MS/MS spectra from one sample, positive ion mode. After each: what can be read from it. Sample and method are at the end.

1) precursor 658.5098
87.0445 8 C4H7O2+
89.0602 100 C4H9O2+
133.0860 67 C6H13O3+
177.1121 18 C8H17O4+
221.1388 5 C10H21O5+
306.0638 7
306.0928 6
459.2780 13
658.5034 4 C33H72NO11+ (precursor)
Assignment: C33H72NO11+; most likely C33H68O11 as [M+NH4]+. No structure assigned. Confidence 0.78. Observed at 7.0 min.
Chance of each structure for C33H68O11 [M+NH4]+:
C13-Alcohol-10-ethoxylate, CCCCCCCCCCCCCOCCOCCOCCOCCOCCOCCOCCOCCOCCOCCO 0.23
CCCCCCCCCCCC(C)OCCOCCOCCOCCOCCOCCOCCOCCOCCOCCO 0.20
CC(C)CCCCCCCCCCOCCOCCOCCOCCOCCOCCOCCOCCOCCOCCO 0.05
other 0.52

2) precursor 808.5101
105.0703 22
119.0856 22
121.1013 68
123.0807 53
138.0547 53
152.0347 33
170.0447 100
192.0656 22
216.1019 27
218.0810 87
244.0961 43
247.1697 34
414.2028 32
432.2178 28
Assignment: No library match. No formula scored well. By mass alone: 123.0807 C8H11O+, 121.1013 C9H13+, 119.0856 C9H11+, 105.0703 C8H9+. Observed at 6.7 min.

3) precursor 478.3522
81.0703 5 C6H9+
85.0653 9 C5H9O+
85.1017 15 C6H13+
123.1170 10 C9H15+
141.1273 100 C9H17O+
149.0233 22 C8H5O3+
167.9938 11
311.2021 4
Assignment: Ion formula probably C28H48NO5+. Confidence 0.81. Observed at 7.4 min.

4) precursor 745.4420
93.0703 20 C7H9+
121.1013 67 C9H13+
123.0806 57 C8H11O+
126.0549 19 C6H8NO2+
138.0550 53 C7H8NO2+
152.0345 24 C7H6NO3+
170.0447 100 C7H8NO4+
216.1018 46 C13H14NO2+
218.0811 85 C12H12NO3+
244.0966 46 C14H14NO3+
247.1697 21 C16H23O2+
396.1954 23 C27H26NO2+
414.2070 24 C27H28NO3+
432.2163 20 C27H30NO4+
Assignment: Ion formula probably C44H61N2O8+. Confidence 0.80. Observed at 6.8 min.

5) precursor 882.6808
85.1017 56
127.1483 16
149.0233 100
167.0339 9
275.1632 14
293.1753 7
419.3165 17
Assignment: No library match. No formula scored well. By mass alone: 127.1483 C9H19+, 85.1017 C6H13+. Observed at 6.9 min.

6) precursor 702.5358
87.0446 8 C4H7O2+
89.0602 100 C4H9O2+
133.0861 71 C6H13O3+
177.1123 21 C8H17O4+
503.3083 13 C22H47O12+ (C13H29N lost)
702.5269 5
Assignment: Ion formula probably C35H76NO12+. Confidence 0.58. Observed at 7.0 min.
Chance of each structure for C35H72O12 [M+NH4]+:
CCCCCCCCCCCCCOCCOCCOCCOCCOCCOCCOCCOCCOCCOCCOCCO 0.41
other 0.59

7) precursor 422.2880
85.0653 100 C5H9O+
85.1018 21 C6H13+
86.1053 6
113.0965 8 C7H13O+
149.0234 20 C8H5O3+
150.0262 18
151.0292 13
152.0318 5
306.0710 7
306.1012 7
Assignment: Ion formula probably C24H40NO5+. This scan alone may not settle the call. Confidence 0.63. Observed at 6.9 min.

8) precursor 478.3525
80.9483 8
81.0704 19 C6H9+
85.0653 11 C5H9O+
85.1018 68 C6H13+
95.0861 7 C7H11+
123.1171 74 C9H15+
127.1484 7 C9H19+
141.1274 86 C9H17O+
149.0234 100 C8H5O3+
155.1435 10 C10H19O+
156.8564 6
167.0341 8 C8H7O4+
245.0760 6
275.1625 7
Assignment: Ion formula probably C28H48NO5+. Confidence 0.81. Observed at 7.5 min.

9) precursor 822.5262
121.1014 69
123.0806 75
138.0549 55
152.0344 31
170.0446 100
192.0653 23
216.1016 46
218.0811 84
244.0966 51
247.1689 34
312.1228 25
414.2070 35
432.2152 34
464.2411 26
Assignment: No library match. No formula scored well. By mass alone: 123.0806 C8H11O+, 121.1014 C9H13+. Observed at 6.8 min.

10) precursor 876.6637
85.1017 16 C6H13+
87.0446 13 C4H7O2+
89.0603 100 C4H9O2+
97.1017 5 C7H13+
117.0912 9 C6H13O2+
133.0860 50 C6H13O3+
175.0960 5 C8H15O4+
177.1119 13 C8H17O4+
270.7984 5
306.0905 8
306.1229 14
306.1515 6
639.0829 4
765.2187 4
Assignment: [M+NH4]+ of C44H90O15; a weak lead is CCCCCCCCCCCCCCCCOCCOCCOCCOCCOCCOCCOCCOCCOCCOCCOCCOCCOCCOCCO or something close to it. Class: Organooxygen compounds. Confidence 0.52. Observed at 7.5 min.
Chance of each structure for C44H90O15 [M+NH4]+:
CCCCCCCCCCCCCCCCOCCOCCOCCOCCOCCOCCOCCOCCOCCOCCOCCOCCOCCOCCO 0.43
other 0.57

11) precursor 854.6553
85.1018 46 C6H13+
127.1480 10 C9H19+
149.0233 100 C8H5O3+
167.0340 7 C8H7O4+
275.1638 7 C17H23O3+
419.3149 5 C26H43O4+
Assignment: Ion formula probably C52H88NO8+. This ion alone may not settle the call. Confidence 0.51. Observed at 6.8 min.

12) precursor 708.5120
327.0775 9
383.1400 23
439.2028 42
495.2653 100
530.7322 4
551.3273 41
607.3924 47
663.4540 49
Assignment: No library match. Tentative formulas, best first: C44H71NO4P+ (score 0.12, explains 86%). Precursor loses C2H7N to 663.4540. Observed at 7.0 min.

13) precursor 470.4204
80.9485 12
81.0704 18 C6H9+
85.1017 71 C6H13+
109.0651 14 C7H9O+
127.0753 15 C7H11O2+
127.1481 17 C9H19+
149.0232 6
155.0702 100 C8H11O3+
173.0806 5 C8H13O4+
281.2111 13
371.2182 7
Assignment: [M+NH4]+ of C28H52O4; a weak lead is bis(8-methylnonyl) cyclohexane-1,2-dicarboxylate, CC(C)CCCCCCCOC(=O)C1CCCCC1C(=O)OCCCCCCCC(C)C or something close to it. Confidence 0.52. Observed at 7.3 min.
Chance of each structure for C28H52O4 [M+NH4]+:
CC(C)CCCCCCCCOC(=O)C1CCCCC1C(=O)OCCCCCCC(C)C 0.21
bis(8-methylnonyl) cyclohexane-1,2-dicarboxylate, CC(C)CCCCCCCOC(=O)C1CCCCC1C(=O)OCCCCCCCC(C)C 0.11
1-O-nonyl 2-O-undecyl cyclohexane-1,2-dicarboxylate, CCCCCCCCCCCOC(=O)C1CCCCC1C(=O)OCCCCCCCCC 0.05
CCCCCCCCCCCOC(=O)C1CCCCC1C(=O)OCCCCCCC(C)C 0.04
other 0.59

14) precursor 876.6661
83.0865 6 C6H11+
85.1018 25 C6H13+
87.0444 21 C4H7O2+
89.0602 100 C4H9O2+
97.1018 8 C7H13+
117.0917 9 C6H13O2+
131.0709 5 C6H11O3+
133.0860 49 C6H13O3+
177.1114 18 C8H17O4+
236.8952 4
313.3112 6 C20H41O2+
357.3358 4 C22H45O3+
490.8981 4
876.6534 7 C44H94NO15+ (precursor)
Assignment: [M+NH4]+ of C44H90O15; a weak lead is CCCCCCCCCCCCCCCCOCCOCCOCCOCCOCCOCCOCCOCCOCCOCCOCCOCCOCCOCCO or something close to it. Confidence 0.52. Observed at 7.6 min.
Chance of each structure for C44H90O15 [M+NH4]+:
CCCCCCCCCCCCCCCCOCCOCCOCCOCCOCCOCCOCCOCCOCCOCCOCCOCCOCCOCCO 0.43
other 0.57

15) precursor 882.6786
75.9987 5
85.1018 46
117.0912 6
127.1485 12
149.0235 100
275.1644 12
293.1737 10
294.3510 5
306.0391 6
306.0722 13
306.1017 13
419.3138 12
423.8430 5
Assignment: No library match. No formula scored well. By mass alone: 127.1485 C9H19+, 117.0912 C6H13O2+, 85.1018 C6H13+. Observed at 7.0 min.

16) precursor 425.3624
81.0705 46 C6H9+
85.1017 48 C6H13+ from *CCCC(C)C
109.0652 26 C7H9O+
127.0755 23 C7H11O2+
127.1483 5 C9H19+ from *CCCCCCC(C)C
155.0702 100 C8H11O3+
173.0810 4 C8H13O4+
Assignment: [M+H]+ of C26H48O4, probably DINCH, CC(C)CCCCCCOC(=O)C1CCCCC1C(=O)OCCCCCCC(C)C. Confidence 0.82. Observed at 7.5 min.
Chance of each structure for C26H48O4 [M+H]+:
DINCH, CC(C)CCCCCCOC(=O)C1CCCCC1C(=O)OCCCCCCC(C)C 0.82
dinonyl cyclohexane-1,2-dicarboxylate, CCCCCCCCCOC(=O)C1CCCCC1C(=O)OCCCCCCCCC 0.04
other 0.14

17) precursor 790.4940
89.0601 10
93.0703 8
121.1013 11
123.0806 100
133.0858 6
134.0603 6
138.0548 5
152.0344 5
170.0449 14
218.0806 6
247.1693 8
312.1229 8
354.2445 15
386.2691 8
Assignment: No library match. No formula scored well. By mass alone: 123.0806 C8H11O+, 121.1013 C9H13+, 93.0703 C7H9+, 89.0601 C4H9O2+. Observed at 6.8 min.

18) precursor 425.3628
81.0705 45 C6H9+
85.1017 29 C6H13+ from *CCCC(C)C
109.0651 22 C7H9O+
127.0755 21 C7H11O2+
155.0703 100 C8H11O3+
Assignment: [M+H]+ of C26H48O4, probably DINCH, CC(C)CCCCCCOC(=O)C1CCCCC1C(=O)OCCCCCCC(C)C. Confidence 0.82. Observed at 7.6 min.
Chance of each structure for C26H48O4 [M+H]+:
DINCH, CC(C)CCCCCCOC(=O)C1CCCCC1C(=O)OCCCCCCC(C)C 0.82
dinonyl cyclohexane-1,2-dicarboxylate, CCCCCCCCCOC(=O)C1CCCCC1C(=O)OCCCCCCCCC 0.04
other 0.14

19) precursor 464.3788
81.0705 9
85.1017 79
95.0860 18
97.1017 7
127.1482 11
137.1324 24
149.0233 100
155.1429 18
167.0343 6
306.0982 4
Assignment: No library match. No formula scored well. By mass alone: 137.1324 C10H17+, 127.1482 C9H19+, 97.1017 C7H13+, 95.0860 C7H11+, 85.1017 C6H13+, 81.0705 C6H9+. Observed at 7.6 min.

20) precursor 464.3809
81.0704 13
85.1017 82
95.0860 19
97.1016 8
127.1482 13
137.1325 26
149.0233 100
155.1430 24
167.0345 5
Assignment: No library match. No formula scored well. By mass alone: 137.1325 C10H17+, 127.1482 C9H19+, 97.1016 C7H13+, 95.0860 C7H11+, 85.1017 C6H13+, 81.0704 C6H9+. Observed at 7.6 min.

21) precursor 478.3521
81.0704 4 C6H9+
85.1017 12 C6H13+
123.1171 10 C9H15+
141.1274 100 C9H17O+
149.0234 20 C8H5O3+
Assignment: Ion formula probably C28H48NO5+. Confidence 0.81. Observed at 7.3 min.

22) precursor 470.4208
80.9485 6
81.0704 20 C6H9+
85.1017 44 C6H13+
89.0603 29
109.0651 13 C7H9O+
127.0753 13 C7H11O2+
127.1485 9 C9H19+
133.0861 15
149.0233 8
155.0702 100 C8H11O3+
173.0812 4 C8H13O4+
177.1122 5
281.2105 17
Assignment: [M+NH4]+ of C28H52O4; a weak lead is bis(8-methylnonyl) cyclohexane-1,2-dicarboxylate, CC(C)CCCCCCCOC(=O)C1CCCCC1C(=O)OCCCCCCCC(C)C or something close to it. Confidence 0.51. Observed at 7.5 min.
Chance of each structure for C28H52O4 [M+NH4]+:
CC(C)CCCCCCCCOC(=O)C1CCCCC1C(=O)OCCCCCCC(C)C 0.21
bis(8-methylnonyl) cyclohexane-1,2-dicarboxylate, CC(C)CCCCCCCOC(=O)C1CCCCC1C(=O)OCCCCCCCC(C)C 0.11
1-O-nonyl 2-O-undecyl cyclohexane-1,2-dicarboxylate, CCCCCCCCCCCOC(=O)C1CCCCC1C(=O)OCCCCCCCCC 0.05
CCCCCCCCCCCOC(=O)C1CCCCC1C(=O)OCCCCCCC(C)C 0.04
other 0.59

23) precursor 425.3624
81.0704 45 C6H9+
85.1017 72 C6H13+ from *CCCC(C)C
109.0651 29 C7H9O+
127.0754 25 C7H11O2+
127.1482 8 C9H19+ from *CCCCCCC(C)C
155.0702 100 C8H11O3+
173.0809 5 C8H13O4+
Assignment: [M+H]+ of C26H48O4, probably DINCH, CC(C)CCCCCCOC(=O)C1CCCCC1C(=O)OCCCCCCC(C)C. Class: Fatty Acyls. Confidence 0.82. Observed at 7.4 min.
Chance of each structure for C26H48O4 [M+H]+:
DINCH, CC(C)CCCCCCOC(=O)C1CCCCC1C(=O)OCCCCCCC(C)C 0.82
dinonyl cyclohexane-1,2-dicarboxylate, CCCCCCCCCOC(=O)C1CCCCC1C(=O)OCCCCCCCCC 0.04
other 0.14

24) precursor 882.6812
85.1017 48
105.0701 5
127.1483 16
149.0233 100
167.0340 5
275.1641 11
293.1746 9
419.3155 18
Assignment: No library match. No formula scored well. By mass alone: 127.1483 C9H19+, 85.1017 C6H13+. Observed at 6.8 min.

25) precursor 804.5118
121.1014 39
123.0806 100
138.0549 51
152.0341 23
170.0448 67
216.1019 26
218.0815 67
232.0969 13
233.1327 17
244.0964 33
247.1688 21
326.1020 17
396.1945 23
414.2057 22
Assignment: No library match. No formula scored well. By mass alone: 123.0806 C8H11O+, 121.1014 C9H13+. Observed at 6.8 min.

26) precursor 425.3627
81.0705 44 C6H9+
85.1017 81 C6H13+ from *CCCC(C)C
109.0651 21 C7H9O+
127.0755 23 C7H11O2+
127.1481 8 C9H19+ from *CCCCCCC(C)C
155.0702 100 C8H11O3+
173.0806 4 C8H13O4+
222.1126 5
Assignment: [M+H]+ of C26H48O4, probably DINCH, CC(C)CCCCCCOC(=O)C1CCCCC1C(=O)OCCCCCCC(C)C. Confidence 0.82. Observed at 7.3 min.
Chance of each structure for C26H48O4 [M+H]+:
DINCH, CC(C)CCCCCCOC(=O)C1CCCCC1C(=O)OCCCCCCC(C)C 0.82
dinonyl cyclohexane-1,2-dicarboxylate, CCCCCCCCCOC(=O)C1CCCCC1C(=O)OCCCCCCCCC 0.04
other 0.14

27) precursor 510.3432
81.0707 7 C6H9+
85.0656 9 C5H9O+
85.1020 18 C6H13+
109.0654 9 C7H9O+
111.0809 5 C7H11O+
127.0756 20 C7H11O2+
149.0233 48 C8H5O3+
155.1065 39 C9H15O2+
189.0165 7
306.0766 4
306.1068 7
306.1366 5
329.1729 16
469.3286 100
Assignment: Ion formula probably C28H48NO7+. This scan alone may not settle the call. Confidence 0.73. Observed at 7.1 min.

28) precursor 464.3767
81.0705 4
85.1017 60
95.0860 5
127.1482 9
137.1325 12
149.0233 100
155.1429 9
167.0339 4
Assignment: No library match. Tentative formulas, best first: C25H54NO4S+ (score 0.35, explains 85%). By mass alone: 137.1325 C10H17+, 127.1482 C9H19+, 95.0860 C7H11+, 85.1017 C6H13+. Observed at 7.6 min.

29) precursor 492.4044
85.1016 20 C6H13+
87.0447 8 C4H7O2+
89.0601 33
133.0860 19
149.0233 100 C8H5O3+
167.0339 19 C8H7O4+
177.1118 6
201.0554 5
362.6711 6
Assignment: Ion formula probably C30H54NO4+. Confidence 0.50. Observed at 6.8 min.

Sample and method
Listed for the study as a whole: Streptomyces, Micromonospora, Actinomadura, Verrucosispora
Acquired on: Q Exactive
Sample: method: Q Exactive, C18, positive mode; time: 7 days; extract: ethyl acetate; strain: PTE-080; material: bacterial culture crude extract; medium: medium A1
Study: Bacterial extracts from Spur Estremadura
